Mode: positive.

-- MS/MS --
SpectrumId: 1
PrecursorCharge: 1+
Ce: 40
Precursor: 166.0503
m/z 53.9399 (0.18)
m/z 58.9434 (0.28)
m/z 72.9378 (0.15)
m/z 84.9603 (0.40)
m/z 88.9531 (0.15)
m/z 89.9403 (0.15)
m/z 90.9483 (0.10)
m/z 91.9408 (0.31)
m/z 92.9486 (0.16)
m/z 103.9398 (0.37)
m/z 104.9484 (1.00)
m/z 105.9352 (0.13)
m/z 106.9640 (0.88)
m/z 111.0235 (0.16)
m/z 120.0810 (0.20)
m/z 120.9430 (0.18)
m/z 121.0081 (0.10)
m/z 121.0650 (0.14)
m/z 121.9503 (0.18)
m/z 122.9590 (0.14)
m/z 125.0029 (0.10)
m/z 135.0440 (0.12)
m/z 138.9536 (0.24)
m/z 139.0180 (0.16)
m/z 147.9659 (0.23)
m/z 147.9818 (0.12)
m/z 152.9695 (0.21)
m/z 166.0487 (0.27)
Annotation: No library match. No formula scored well. The spectrum may be mixed. RT 49 s.

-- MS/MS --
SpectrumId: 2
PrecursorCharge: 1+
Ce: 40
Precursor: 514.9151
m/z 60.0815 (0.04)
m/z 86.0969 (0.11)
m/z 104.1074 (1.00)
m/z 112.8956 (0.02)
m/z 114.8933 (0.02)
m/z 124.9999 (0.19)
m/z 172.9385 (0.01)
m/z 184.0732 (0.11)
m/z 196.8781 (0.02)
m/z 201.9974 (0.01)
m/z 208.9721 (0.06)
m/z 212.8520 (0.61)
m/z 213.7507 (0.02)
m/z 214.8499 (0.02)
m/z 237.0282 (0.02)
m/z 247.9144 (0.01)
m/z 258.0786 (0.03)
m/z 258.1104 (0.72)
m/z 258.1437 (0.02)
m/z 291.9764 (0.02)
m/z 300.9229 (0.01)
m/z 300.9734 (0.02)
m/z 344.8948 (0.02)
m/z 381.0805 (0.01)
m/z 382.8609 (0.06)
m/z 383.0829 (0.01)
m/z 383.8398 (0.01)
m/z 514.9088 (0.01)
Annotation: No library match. No formula scored well. Low-mass fragments fit 104.1074 C5H14NO+, 86.0969 C5H12N+. RT 78 s.

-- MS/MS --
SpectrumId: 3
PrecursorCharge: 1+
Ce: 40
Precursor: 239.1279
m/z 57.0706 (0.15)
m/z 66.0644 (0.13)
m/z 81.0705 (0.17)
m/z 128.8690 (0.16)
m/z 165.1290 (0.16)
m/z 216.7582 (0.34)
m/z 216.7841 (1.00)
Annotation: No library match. No formula scored well. Low-mass fragments fit 81.0705 C6H9+, 57.0706 C4H9+. The spectrum may be mixed. RT 13 s.

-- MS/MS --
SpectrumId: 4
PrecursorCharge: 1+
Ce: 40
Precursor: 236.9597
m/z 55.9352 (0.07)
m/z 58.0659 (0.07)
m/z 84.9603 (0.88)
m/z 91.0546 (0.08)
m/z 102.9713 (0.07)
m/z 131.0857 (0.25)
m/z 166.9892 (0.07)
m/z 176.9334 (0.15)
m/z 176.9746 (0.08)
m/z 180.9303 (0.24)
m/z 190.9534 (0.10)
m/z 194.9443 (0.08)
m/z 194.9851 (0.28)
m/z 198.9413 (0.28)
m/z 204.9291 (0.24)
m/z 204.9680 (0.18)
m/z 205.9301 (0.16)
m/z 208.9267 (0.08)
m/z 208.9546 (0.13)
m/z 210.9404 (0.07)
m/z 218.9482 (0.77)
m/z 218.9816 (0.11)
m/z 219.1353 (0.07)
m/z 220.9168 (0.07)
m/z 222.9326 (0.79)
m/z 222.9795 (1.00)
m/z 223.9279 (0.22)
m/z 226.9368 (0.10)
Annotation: Reads as inorganic or metal-containing ion. The spectrum may be mixed. RT 70 s.

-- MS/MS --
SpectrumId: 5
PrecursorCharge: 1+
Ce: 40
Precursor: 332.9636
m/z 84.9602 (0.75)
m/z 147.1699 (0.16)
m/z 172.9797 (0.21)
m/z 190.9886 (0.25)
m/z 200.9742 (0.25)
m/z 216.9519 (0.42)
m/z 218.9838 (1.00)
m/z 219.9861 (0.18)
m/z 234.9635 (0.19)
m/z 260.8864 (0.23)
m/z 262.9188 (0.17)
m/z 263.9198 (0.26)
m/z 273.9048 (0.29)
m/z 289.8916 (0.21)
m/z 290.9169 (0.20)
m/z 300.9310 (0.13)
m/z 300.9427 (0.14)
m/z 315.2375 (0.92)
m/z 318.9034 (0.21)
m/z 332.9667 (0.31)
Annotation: Reads as inorganic or metal-containing ion. RT 71 s.

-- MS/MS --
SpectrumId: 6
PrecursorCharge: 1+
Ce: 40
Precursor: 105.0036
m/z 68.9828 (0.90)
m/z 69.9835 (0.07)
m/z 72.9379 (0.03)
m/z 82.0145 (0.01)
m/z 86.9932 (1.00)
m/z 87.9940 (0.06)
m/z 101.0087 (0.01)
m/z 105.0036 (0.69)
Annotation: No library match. No formula scored well. Mass differences fit H2O to 86.9932, 2 H2O to 68.9828. RT 67 s.

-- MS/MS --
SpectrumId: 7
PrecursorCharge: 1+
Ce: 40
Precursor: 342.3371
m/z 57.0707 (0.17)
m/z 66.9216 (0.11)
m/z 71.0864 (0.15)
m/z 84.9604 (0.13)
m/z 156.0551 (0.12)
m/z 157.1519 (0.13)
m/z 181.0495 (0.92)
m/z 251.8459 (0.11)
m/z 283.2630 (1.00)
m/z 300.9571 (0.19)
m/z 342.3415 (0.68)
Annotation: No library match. No formula scored well. Low-mass fragments fit 71.0864 C5H11+, 57.0707 C4H9+. RT 42 s.

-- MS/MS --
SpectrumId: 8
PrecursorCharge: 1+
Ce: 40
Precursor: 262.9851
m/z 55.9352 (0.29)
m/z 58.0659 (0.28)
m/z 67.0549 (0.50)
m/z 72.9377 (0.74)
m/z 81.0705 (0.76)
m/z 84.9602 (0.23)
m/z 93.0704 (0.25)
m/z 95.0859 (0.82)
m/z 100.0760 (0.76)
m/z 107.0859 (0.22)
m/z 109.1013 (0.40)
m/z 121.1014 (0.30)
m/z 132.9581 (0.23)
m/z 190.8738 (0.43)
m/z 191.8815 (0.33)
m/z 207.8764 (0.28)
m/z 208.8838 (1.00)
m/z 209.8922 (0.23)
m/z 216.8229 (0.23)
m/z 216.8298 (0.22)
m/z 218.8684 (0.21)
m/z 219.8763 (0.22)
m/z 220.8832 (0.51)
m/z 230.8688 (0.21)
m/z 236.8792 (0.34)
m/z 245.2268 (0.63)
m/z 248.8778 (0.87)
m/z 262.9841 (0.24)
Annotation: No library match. No formula scored well. Low-mass fragments fit 58.0659 C3H8N+. The spectrum may be mixed. RT 62 s.

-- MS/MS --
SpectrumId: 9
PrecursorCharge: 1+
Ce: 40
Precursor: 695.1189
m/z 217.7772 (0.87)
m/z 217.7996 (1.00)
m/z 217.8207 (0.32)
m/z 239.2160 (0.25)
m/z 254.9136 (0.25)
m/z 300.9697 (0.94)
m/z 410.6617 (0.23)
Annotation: Reads as inorganic or metal-containing ion. RT 103 s.

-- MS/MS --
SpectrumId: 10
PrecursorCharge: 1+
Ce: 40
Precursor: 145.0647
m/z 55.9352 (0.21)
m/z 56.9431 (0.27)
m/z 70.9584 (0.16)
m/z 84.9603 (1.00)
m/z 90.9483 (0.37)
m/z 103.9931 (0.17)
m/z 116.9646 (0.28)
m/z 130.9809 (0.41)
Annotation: Ion formula probably C10H9O+. This ion alone may not settle the call. Some main peaks are unassigned, so the spectrum may be mixed. The spectrum may be mixed. RT 49 s.

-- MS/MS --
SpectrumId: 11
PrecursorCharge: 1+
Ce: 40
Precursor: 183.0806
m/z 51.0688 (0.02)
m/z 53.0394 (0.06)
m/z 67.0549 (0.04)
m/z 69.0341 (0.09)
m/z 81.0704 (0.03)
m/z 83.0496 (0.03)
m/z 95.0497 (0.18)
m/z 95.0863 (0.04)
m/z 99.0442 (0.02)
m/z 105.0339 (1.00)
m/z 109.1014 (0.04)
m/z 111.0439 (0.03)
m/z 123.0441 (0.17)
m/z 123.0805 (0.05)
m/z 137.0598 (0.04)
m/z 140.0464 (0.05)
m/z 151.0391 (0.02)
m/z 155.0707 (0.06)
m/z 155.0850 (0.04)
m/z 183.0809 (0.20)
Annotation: [M+H]+ of C13H10O; a weak lead is Benzophenone, O=C(c1ccccc1)c1ccccc1 or something close to it. Likely class: Benzene and substituted derivatives. The spectrum may be mixed. RT 13 s.
Fragment ions: 53.0394 C4H5+ (C9H6O lost) | 69.0341 C4H5O+ (C9H6 lost) | 95.0497 C6H7O+ (C7H4 lost) | 105.0339 C7H5O+ (C6H6 lost) | 183.0809 C13H11O+ precursor
Candidates for C13H10O [M+H]+, with the chance of each: 42% Benzophenone, O=C(c1ccccc1)c1ccccc1 | 58% other

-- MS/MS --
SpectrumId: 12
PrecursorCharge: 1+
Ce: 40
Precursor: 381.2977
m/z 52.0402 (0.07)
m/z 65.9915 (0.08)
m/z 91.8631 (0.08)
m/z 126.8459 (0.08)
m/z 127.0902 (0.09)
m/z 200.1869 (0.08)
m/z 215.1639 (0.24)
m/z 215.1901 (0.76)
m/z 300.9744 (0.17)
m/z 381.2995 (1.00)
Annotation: Ion formula probably C21H42NaO4+. RT 65 s.

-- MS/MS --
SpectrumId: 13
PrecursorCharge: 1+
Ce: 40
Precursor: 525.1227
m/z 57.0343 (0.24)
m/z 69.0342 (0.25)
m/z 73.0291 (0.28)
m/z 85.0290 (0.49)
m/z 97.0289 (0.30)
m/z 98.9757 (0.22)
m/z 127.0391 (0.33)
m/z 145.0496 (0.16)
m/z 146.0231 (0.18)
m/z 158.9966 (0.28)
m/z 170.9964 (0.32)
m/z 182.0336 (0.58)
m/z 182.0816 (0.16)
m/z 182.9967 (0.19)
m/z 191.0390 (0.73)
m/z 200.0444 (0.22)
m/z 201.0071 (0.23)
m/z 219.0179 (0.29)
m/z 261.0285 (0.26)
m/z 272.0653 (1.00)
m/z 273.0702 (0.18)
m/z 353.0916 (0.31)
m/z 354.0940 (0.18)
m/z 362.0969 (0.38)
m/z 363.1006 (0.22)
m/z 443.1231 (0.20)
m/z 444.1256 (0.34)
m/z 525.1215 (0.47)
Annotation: Ion formula probably C21H26NaO14+. This ion alone may not settle the call. The spectrum may be mixed. RT 90 s.

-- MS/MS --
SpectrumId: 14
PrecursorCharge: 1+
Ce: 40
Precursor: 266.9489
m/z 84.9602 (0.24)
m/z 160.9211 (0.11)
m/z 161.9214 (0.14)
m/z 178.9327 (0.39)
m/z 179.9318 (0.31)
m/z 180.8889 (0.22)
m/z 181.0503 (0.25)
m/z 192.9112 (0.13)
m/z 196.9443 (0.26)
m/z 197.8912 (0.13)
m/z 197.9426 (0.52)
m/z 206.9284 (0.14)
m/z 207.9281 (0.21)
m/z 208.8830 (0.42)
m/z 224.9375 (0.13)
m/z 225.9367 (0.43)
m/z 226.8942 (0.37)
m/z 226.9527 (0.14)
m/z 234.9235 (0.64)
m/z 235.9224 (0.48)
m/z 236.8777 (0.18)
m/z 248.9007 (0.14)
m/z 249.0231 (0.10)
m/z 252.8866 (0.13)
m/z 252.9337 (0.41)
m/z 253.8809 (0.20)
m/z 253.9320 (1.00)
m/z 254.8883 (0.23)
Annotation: Reads as inorganic or metal-containing ion. The spectrum may be mixed. RT 71 s.

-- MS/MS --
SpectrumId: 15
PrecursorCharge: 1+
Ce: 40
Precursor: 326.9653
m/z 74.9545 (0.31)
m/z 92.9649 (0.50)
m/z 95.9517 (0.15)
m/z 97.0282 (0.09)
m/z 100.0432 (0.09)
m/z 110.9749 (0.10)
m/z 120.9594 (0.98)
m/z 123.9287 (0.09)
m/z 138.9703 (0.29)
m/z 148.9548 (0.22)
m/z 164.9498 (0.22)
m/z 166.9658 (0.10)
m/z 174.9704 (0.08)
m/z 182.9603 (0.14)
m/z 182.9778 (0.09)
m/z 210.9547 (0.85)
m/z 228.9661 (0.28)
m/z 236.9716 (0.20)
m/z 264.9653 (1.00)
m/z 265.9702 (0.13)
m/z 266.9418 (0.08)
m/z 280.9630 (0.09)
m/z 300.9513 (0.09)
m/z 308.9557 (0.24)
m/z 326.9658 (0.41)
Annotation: Reads as inorganic or metal-containing ion. RT 102 s.

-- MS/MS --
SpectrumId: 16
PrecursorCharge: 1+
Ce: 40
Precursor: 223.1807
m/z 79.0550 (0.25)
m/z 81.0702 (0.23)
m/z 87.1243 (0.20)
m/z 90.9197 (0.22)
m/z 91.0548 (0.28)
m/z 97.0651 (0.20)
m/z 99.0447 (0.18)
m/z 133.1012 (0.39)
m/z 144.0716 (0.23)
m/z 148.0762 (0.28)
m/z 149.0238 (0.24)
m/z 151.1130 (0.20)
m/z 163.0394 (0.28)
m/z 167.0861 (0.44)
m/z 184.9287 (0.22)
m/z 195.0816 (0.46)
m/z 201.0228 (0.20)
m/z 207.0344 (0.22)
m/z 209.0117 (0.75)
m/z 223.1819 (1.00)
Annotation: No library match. No formula scored well. Low-mass fragments fit 133.1012 C10H13+, 97.0651 C6H9O+, 91.0548 C7H7+, 81.0702 C6H9+, 79.0550 C6H7+. The spectrum may be mixed. RT 23 s.

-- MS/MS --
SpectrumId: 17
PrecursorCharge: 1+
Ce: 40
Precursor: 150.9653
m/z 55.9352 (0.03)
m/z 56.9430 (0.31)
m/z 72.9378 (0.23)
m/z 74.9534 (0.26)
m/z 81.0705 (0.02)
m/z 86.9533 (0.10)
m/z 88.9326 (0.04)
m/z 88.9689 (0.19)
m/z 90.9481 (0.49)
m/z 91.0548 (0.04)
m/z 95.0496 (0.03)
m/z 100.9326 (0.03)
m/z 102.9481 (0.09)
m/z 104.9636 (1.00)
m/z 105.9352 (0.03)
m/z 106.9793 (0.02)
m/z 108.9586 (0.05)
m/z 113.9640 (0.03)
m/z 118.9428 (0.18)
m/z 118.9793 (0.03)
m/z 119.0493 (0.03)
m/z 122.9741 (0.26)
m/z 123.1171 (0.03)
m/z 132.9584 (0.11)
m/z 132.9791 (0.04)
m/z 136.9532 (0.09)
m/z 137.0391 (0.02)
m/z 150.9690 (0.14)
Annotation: Reads as inorganic or metal-containing ion. The spectrum may be mixed. RT 43 s.

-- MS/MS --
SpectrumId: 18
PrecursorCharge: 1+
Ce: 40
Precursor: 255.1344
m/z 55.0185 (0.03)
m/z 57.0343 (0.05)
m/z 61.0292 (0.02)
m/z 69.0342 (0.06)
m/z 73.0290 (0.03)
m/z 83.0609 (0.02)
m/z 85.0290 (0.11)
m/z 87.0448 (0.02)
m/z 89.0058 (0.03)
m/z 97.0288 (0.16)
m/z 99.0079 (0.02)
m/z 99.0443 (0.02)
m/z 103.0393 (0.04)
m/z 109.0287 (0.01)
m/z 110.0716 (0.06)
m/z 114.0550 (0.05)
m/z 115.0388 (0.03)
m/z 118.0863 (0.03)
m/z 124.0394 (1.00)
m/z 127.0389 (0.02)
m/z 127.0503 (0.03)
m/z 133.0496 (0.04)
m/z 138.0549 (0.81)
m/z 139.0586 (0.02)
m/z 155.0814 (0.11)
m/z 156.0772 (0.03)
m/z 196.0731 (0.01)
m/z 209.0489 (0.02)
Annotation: Ion formula probably C12H19N2O4+. RT 89 s.
Fragment ions: 57.0343 C3H5O+ (C9H14N2O3 lost) | 69.0342 C4H5O+ (C8H14N2O3 lost) | 85.0290 C4H5O2+ (C8H14N2O2 lost) | 97.0288 C5H5O2+ (C7H14N2O2 lost) | 114.0550 C5H8NO2+ (C7H11NO2 lost) | 124.0394 C6H6NO2+ (C6H13NO2 lost) | 133.0496 C5H9O4+ (C7H10N2 lost) | 138.0549 C7H8NO2+ (C5H11NO2 lost) | 155.0814 C7H11N2O2+ (C5H8O2 lost)

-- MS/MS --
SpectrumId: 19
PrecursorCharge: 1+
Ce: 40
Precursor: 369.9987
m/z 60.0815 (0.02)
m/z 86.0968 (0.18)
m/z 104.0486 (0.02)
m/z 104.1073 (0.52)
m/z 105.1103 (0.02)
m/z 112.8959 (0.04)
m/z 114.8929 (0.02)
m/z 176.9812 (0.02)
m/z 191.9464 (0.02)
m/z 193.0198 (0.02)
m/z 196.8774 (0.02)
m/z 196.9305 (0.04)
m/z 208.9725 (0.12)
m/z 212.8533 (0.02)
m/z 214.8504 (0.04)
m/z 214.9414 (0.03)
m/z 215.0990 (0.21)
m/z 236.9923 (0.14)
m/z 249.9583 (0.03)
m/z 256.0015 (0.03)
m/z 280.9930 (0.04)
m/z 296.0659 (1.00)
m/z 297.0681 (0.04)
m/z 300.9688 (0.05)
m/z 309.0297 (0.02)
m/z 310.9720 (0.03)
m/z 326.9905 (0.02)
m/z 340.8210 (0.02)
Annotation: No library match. No formula scored well. Low-mass fragments fit 104.1073 C5H14NO+, 86.0968 C5H12N+. RT 78 s.

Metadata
Sample origin: Triticum aestivum
Instrument: Thermo Q Exactive HF-X Orbitrap
Sample metadata: extract: 80% methanol; method: positive polarity, C18; material: grain; strain: Zhoumai 22; cultivar: ZM22; sample source: wheat grains
Project: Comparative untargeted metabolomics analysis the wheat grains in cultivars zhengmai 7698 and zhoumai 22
